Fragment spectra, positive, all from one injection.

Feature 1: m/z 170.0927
56.0500 / 78 C3H6N+ (loss of C4H6N2O2)
58.0656 / 35
59.0609 / 225 C2H7N2+ (loss of C5H5NO2)
70.0655 / 34
71.0608 / 28
72.0447 / 34
72.0811 / 163 C4H10N+ (loss of C3H2N2O2)
82.0653 / 28
83.0606 / 312 C4H7N2+ (loss of C3H5NO2)
84.0446 / 61 C4H6NO+ (loss of C3H6N2O)
84.0810 / 32
85.0762 / 62 C4H9N2+ (loss of C3H3NO2)
86.0603 / 33
86.0966 / 97 C5H12N+ (loss of C2N2O2)
89.0710 / 39
97.0762 / 68 C5H9N2+ (loss of C2H3NO2)
98.0715 / 105 C4H8N3+ (loss of C3H4O2)
99.0555 / 38
99.0918 / 61 C5H11N2+ (loss of C2HNO2)
100.0871 / 59 C4H10N3+ (loss of C3H2O2)
100.1122 / 999
109.0763 / 36
110.0716 / 46 C5H8N3+ (loss of C2H4O2)
111.0555 / 31
111.0919 / 202 C6H11N2+ (loss of CHNO2)
112.0871 / 37
113.1075 / 31
114.1030 / 31
124.0873 / 496 C6H10N3+ (loss of CH2O2)
124.1124 / 29
125.0712 / 92 C6H9N2O+ (loss of CH3NO)
126.1029 / 49 C6H12N3+ (loss of CO2)
127.0981 / 42
128.0822 / 49 C5H10N3O+ (loss of C2H2O)
152.1187 / 67
154.1342 / 49
-> C7H12N3O2+; most likely C7H11N3O2 as [M+H]+. No structure assigned. Confidence 0.79. It comes off at 469 s.
Chance of each structure: 1-Methyl-L-histidine, Cn1cnc(CC(N)C(=O)O)c1 as [M+H]+ (6%); 3-methylhistidine, C[n+]1c[nH]cc1CC(N)C(=O)O as [M+H]+ (6%); 2-(1H-imidazol-5-ylmethylamino)propanoic acid, CC(NCc1cnc[nH]1)C(=O)O as [M+H]+ (4%); other (84%)

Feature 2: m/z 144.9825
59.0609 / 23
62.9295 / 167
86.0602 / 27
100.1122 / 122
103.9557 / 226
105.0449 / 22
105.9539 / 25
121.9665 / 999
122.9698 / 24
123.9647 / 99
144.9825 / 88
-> Reads as inorganic or metal-containing ion. Confidence 0.80. It comes off at 472 s.

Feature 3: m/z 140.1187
54.0344 / 28
56.0500 / 78 C3H6N+ (loss of C4H8N2)
57.0453 / 67 C2H5N2+ (loss of C5H9N)
57.9353 / 24
58.0293 / 51
58.0657 / 76 C3H8N+ (loss of C4H6N2)
59.0609 / 57 C2H7N2+ (loss of C5H7N)
68.0499 / 23
70.0655 / 49 C4H8N+ (loss of C3H6N2)
71.0607 / 75 C3H7N2+ (loss of C4H7N)
72.0811 / 30
81.0450 / 125 C4H5N2+ (loss of C3H9N)
82.0653 / 84 C5H8N+ (loss of C2H6N2)
83.0606 / 43 C4H7N2+ (loss of C3H7N)
85.0762 / 22
95.0605 / 375 C5H7N2+ (loss of C2H7N)
96.0809 / 31
97.0762 / 117 C5H9N2+ (loss of C2H5N)
98.0714 / 999 C4H8N3+ (loss of C3H6)
98.0966 / 36
98.9615 / 48
99.0554 / 79
99.0748 / 87
99.0917 / 78 C5H11N2+ (loss of C2H3N)
100.0506 / 67
108.0684 / 182 C6H8N2+•
111.0919 / 43 C6H11N2+ (loss of CH3N)
112.0871 / 51 C5H10N3+ (loss of C2H4)
113.9640 / 43
116.9721 / 213
118.9676 / 43
122.0715 / 502
123.0747 / 47
123.0919 / 140 C7H11N2+ (loss of NH3)
140.1186 / 262 C7H14N3+ (precursor)
-> C7H14N3+; most likely C7H13N3 as [M+H]+. No structure assigned. Confidence 0.87. It comes off at 474 s.

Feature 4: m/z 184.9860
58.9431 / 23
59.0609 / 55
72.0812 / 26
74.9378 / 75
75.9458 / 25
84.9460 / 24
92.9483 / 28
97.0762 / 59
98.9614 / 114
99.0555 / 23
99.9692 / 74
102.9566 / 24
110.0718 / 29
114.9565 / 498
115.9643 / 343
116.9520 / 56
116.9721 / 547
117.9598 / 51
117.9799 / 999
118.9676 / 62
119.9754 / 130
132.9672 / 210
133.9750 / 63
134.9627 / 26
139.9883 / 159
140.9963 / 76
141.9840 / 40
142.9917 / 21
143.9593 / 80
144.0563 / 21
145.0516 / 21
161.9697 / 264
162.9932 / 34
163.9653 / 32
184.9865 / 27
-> Reads as inorganic or metal-containing ion. A better scan would help confirm this. Confidence 0.78. It comes off at 476 s.

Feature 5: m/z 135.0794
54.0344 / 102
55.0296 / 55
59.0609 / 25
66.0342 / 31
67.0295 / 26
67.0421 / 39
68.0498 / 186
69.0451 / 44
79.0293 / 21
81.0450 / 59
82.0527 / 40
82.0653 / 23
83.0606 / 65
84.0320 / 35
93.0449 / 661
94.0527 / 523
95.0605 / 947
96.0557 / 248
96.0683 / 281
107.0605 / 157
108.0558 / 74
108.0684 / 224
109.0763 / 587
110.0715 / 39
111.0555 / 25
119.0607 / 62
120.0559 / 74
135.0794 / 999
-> Mass differences fit HCN to 108.0684. Small ions: 120.0559 C6H6N3+, 119.0607 C7H7N2+, 108.0558 C5H6N3+, 107.0605 C6H7N2+, 96.0557 C4H6N3+, 95.0605 C5H7N2+, 93.0449 C5H5N2+, 81.0450 C4H5N2+, 68.0498 C4H6N+. It comes off at 478 s.

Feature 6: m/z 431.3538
55.9076 / 47
69.0338 / 71 C4H5O+
81.0703 / 61 C6H9+
91.8901 / 78
91.8926 / 56
99.0442 / 54 C5H7O2+
119.0858 / 999 C9H11+
120.0891 / 112
135.0807 / 372 C9H11O+
166.8315 / 56
167.0705 / 437 C9H11O3+
179.1085 / 62
189.9863 / 54
193.0863 / 59 C11H13O3+
207.1026 / 71 C12H15O3+
261.7229 / 58
267.1876 / 53
290.9807 / 54
353.3561 / 56
396.3031 / 59
-> C28H47O3+; most likely C28H46O3 as [M+H]+. No structure assigned. Confidence 0.71. It comes off at 481 s.
Chance of each structure for C28H46O3 [M+H]+: CC(=CCC1=C(O)C(C)=C(C)C(=O)C1=O)CCCC(C)CCCC(C)CCCC(C)C (9%); COC1=CC(=O)C(C)=C(CC=C(C)CCCC(C)CCCC(C)CCCC(C)C)C1=O (in silico) (5%); other (86%)

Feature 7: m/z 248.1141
55.0595 / 26
68.0500 / 34
78.0834 / 39
83.0607 / 33
95.0606 / 77 C5H7N2+ (loss of C6H7N3O2)
97.0764 / 36
110.0717 / 63 C5H8N3+ (loss of C6H6N2O2)
112.0873 / 82 C5H10N3+ (loss of C6H4N2O2)
120.0560 / 71 C6H6N3+ (loss of C5H8N2O2)
122.0718 / 56 C6H8N3+ (loss of C5H6N2O2)
124.0874 / 51 C6H10N3+ (loss of C5H4N2O2)
137.0825 / 476 C6H9N4+ (loss of C5H5NO2)
138.0857 / 37
138.1032 / 45 C7H12N3+ (loss of C4H2N2O2)
153.0701 / 30
161.0823 / 999 C8H9N4+ (loss of C3H5NO2)
162.0859 / 104
163.0980 / 53 C8H11N4+ (loss of C3H3NO2)
165.0776 / 69 C7H9N4O+ (loss of C4H5NO)
179.0931 / 646 C8H11N4O+ (loss of C3H3NO)
180.0966 / 69
198.2515 / 33
202.1097 / 112 C10H12N5+ (loss of CH2O2)
204.1247 / 62 C10H14N5+ (loss of CO2)
207.0881 / 150 C9H11N4O2+ (loss of C2H3N)
220.1196 / 252 C10H14N5O+ (loss of CO)
237.1503 / 29
-> Tentative composition C11H14N5O2+. Confidence 0.61. It comes off at 483 s.

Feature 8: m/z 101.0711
56.0500 / 54 C3H6N+ (loss of CH3NO)
58.0656 / 188 C3H8N+ (loss of HNCO)
59.0609 / 999 C2H7N2+ (loss of C2H2O)
60.0449 / 81 C2H6NO+ (loss of C2H3N)
60.0642 / 24
72.0811 / 57
74.0967 / 157
83.0687 / 38
84.0809 / 104
101.0711 / 93 C4H9N2O+ (precursor)
-> C4H9N2O+; most likely C4H8N2O as [M+H]+. No structure assigned. Confidence 0.81. It comes off at 483 s.

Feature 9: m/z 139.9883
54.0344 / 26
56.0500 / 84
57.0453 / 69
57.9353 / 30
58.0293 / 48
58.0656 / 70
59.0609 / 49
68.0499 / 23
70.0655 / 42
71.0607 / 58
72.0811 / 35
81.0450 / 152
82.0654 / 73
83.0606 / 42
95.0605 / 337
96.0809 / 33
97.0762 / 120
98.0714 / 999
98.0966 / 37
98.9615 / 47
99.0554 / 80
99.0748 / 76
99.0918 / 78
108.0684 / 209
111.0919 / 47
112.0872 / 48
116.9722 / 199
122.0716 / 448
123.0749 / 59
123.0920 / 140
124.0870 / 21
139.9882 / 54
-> No annotation. It comes off at 485 s.

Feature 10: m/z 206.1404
56.0500 / 272 C3H6N+ (loss of C7H10N4)
59.0609 / 311 C2H7N2+ (loss of C8H9N3)
68.0373 / 198
68.0498 / 216 C4H6N+ (loss of C6H10N4)
81.0450 / 240 C4H5N2+ (loss of C6H11N3)
83.0606 / 270 C4H7N2+ (loss of C6H9N3)
95.0604 / 398 C5H7N2+ (loss of C5H9N3)
97.0762 / 447 C5H9N2+ (loss of C5H7N3)
98.0715 / 305 C4H8N3+ (loss of C6H8N2)
109.0763 / 345 C6H9N2+ (loss of C4H7N3)
110.0715 / 301 C5H8N3+ (loss of C5H8N2)
111.0919 / 269 C6H11N2+ (loss of C4H5N3)
112.0871 / 422 C5H10N3+ (loss of C5H6N2)
115.9643 / 840
121.0763 / 219 C7H9N2+ (loss of C3H7N3)
122.0715 / 537 C6H8N3+ (loss of C4H8N2)
123.0920 / 290 C7H11N2+ (loss of C3H5N3)
124.0872 / 457 C6H10N3+ (loss of C4H6N2)
133.0639 / 426 C7H7N3+•
136.0873 / 267 C7H10N3+ (loss of C3H6N2)
137.0826 / 910 C6H9N4+ (loss of C4H7N)
138.1031 / 223 C7H12N3+ (loss of C3H4N2)
148.0873 / 609 C8H10N3+ (loss of C2H6N2)
149.0825 / 263 C7H9N4+ (loss of C3H7N)
150.1030 / 252 C8H12N3+ (loss of C2H4N2)
161.0821 / 369 C8H9N4+ (loss of C2H7N)
163.0981 / 578 C8H11N4+ (loss of C2H5N)
164.0935 / 753 C7H10N5+ (loss of C3H6)
164.1188 / 210 C9H14N3+ (loss of CH2N2)
165.0536 / 291
165.0776 / 204
165.1139 / 552 C8H13N4+ (loss of C2H3N)
174.0905 / 425 C9H10N4+•
179.0930 / 405
189.1140 / 711 C10H13N4+ (loss of NH3)
206.1404 / 999 C10H16N5+ (precursor)
-> Tentative composition C10H16N5+. Confidence 0.68. It comes off at 485 s.

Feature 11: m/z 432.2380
52.9884 / 44
57.0704 / 49 C4H9+
62.0705 / 45
64.9780 / 41
67.0450 / 40
71.0860 / 76 C5H11+
79.0561 / 43
84.0798 / 42
84.9058 / 42
85.0285 / 47 C4H5O2+
85.0815 / 44
119.0858 / 999 C9H11+
124.8977 / 58
130.0814 / 50
135.0808 / 376 C9H11O+
167.0703 / 112 C9H11O3+
245.7582 / 60
247.2443 / 50
274.7944 / 52
326.0552 / 49
-> Tentative composition C24H34NO6+. A better scan would help confirm this. Confidence 0.75. It comes off at 486 s.

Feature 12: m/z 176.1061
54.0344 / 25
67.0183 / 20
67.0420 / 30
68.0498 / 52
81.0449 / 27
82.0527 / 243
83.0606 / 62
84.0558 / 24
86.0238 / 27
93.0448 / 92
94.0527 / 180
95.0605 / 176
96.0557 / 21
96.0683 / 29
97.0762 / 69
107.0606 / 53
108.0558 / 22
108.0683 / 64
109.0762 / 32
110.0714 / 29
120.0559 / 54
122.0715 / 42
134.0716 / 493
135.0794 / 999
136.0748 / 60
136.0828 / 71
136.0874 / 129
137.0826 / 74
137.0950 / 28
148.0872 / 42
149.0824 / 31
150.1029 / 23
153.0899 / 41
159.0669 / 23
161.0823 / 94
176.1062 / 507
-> Small ions: 137.0826 C6H9N4+, 136.0874 C7H10N3+, 134.0716 C7H8N3+, 120.0559 C6H6N3+, 107.0606 C6H7N2+, 68.0498 C4H6N+. It comes off at 488 s.

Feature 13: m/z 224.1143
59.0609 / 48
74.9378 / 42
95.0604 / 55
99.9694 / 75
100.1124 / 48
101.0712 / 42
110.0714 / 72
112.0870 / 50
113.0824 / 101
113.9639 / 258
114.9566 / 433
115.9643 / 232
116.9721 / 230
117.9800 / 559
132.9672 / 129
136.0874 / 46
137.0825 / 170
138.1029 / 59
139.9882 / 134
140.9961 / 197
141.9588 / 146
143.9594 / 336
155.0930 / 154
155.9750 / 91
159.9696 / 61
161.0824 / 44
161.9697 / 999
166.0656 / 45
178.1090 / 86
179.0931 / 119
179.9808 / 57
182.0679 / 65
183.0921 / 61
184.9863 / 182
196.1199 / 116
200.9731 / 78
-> Mass differences fit CO to 196.1199, CH3NO to 179.0931. Small ions: 155.0930 C6H11N4O+, 138.1029 C7H12N3+, 137.0825 C6H9N4+, 113.0824 C4H9N4+, 112.0870 C5H10N3+, 110.0714 C5H8N3+, 95.0604 C5H7N2+. It comes off at 490 s.

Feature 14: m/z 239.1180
55.0548 / 55 C4H7+ (loss of C11H8N2O)
57.0705 / 40 C4H9+ (loss of C11H6N2O)
60.0449 / 97 C2H6NO+ (loss of C13H9N)
69.0703 / 193 C5H9+ (loss of C10H6N2O)
73.0287 / 22
80.0496 / 33 C5H6N+ (loss of C10H9NO)
83.0857 / 95
85.1014 / 16
89.0599 / 58
94.0652 / 28 C6H8N+ (loss of C9H7NO)
97.1013 / 101
100.1121 / 24
111.1171 / 87
118.0654 / 86 C8H8N+ (loss of C7H7NO)
123.0807 / 21 C8H11O+ (loss of C7H4N2)
125.1328 / 22
130.0655 / 37 C9H8N+ (loss of C6H7NO)
133.0861 / 25
135.1172 / 21
146.0604 / 391 C9H8NO+ (loss of C6H7N)
147.0683 / 394 C9H9NO+•
148.0714 / 49
158.0600 / 23 C10H8NO+ (loss of C5H7N)
159.0670 / 17
160.0760 / 76 C10H10NO+ (loss of C5H5N)
179.1797 / 19
181.1952 / 34
195.1230 / 20
198.0919 / 135 C13H12NO+ (loss of C2H3N)
198.2222 / 212
199.0955 / 26
211.1235 / 83 C14H15N2+ (loss of CO)
222.0915 / 26 C15H12NO+ (loss of NH3)
224.0950 / 60 C14H12N2O+•
225.1028 / 64 C14H13N2O+ (loss of CH2)
239.1181 / 999 C15H15N2O+ (precursor)
-> Composition C15H15N2O+; not identified further. A better scan would help confirm this. Confidence 0.98. It comes off at 492 s.

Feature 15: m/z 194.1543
58.0657 / 248 C3H8N+ (loss of C9H12O)
59.0609 / 43
60.0449 / 272 C2H6NO+ (loss of C10H14)
70.0655 / 41 C4H8N+ (loss of C8H12O)
72.0812 / 52 C4H10N+ (loss of C8H10O)
85.0762 / 36
89.0599 / 309
93.0700 / 293 C7H9+ (loss of C5H11NO)
97.0762 / 36
98.0714 / 34
107.0857 / 130 C8H11+ (loss of C4H9NO)
109.0763 / 41
110.0715 / 83
111.0920 / 60
112.0872 / 66
113.0824 / 95
122.0715 / 38
124.0872 / 49
133.0863 / 70
135.0444 / 618
135.1172 / 999 C10H15+ (loss of C2H5NO)
136.0479 / 56
136.0874 / 132
136.1207 / 110
137.0827 / 59
149.0826 / 75
150.1029 / 42
151.0978 / 61
152.1185 / 61
152.1436 / 121 C10H18N+ (loss of C2H2O)
153.1137 / 83
154.1090 / 137
161.0824 / 32
177.1135 / 42
178.1092 / 123
194.1545 / 816 C12H20NO+ (precursor)
-> C12H20NO+; most likely C12H19NO as [M+H]+. No structure assigned. A better scan would help confirm this. Confidence 0.83. It comes off at 493 s.

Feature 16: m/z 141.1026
55.0548 / 58 C4H7+ (loss of C3H6N2O)
56.0500 / 32
58.0656 / 165 C3H8N+ (loss of C4H5NO)
59.0609 / 144 C2H7N2+ (loss of C5H6O)
60.0449 / 142 C2H6NO+ (loss of C5H7N)
69.0451 / 157 C3H5N2+ (loss of C4H8O)
70.0654 / 21
74.0968 / 51 C4H12N+ (loss of C3HNO)
82.0654 / 348 C5H8N+ (loss of C2H5NO)
83.0605 / 26
83.0687 / 21
83.0857 / 152 C6H11+ (loss of CH2N2O)
84.0810 / 32
95.0605 / 112 C5H7N2+ (loss of C2H6O)
97.0761 / 32
98.0714 / 76
98.0966 / 114 C6H12N+ (loss of HNCO)
99.0555 / 22
99.0918 / 999 C5H11N2+ (loss of C2H2O)
100.0507 / 106
100.0758 / 93 C5H10NO+ (loss of C2H3N)
100.0869 / 73
100.0951 / 56
100.1122 / 322
101.0712 / 55 C4H9N2O+ (loss of C3H4)
122.0715 / 32
141.1026 / 256 C7H13N2O+ (precursor)
-> C7H13N2O+; most likely C7H12N2O as [M+H]+. No structure assigned. Confidence 0.85. It comes off at 494 s.

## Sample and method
Sample origin: Homo sapiens
Instrument: Q Exactive
This injection: material: serum
Data set: U19 T1000 Serum Untargeted Metabolomics
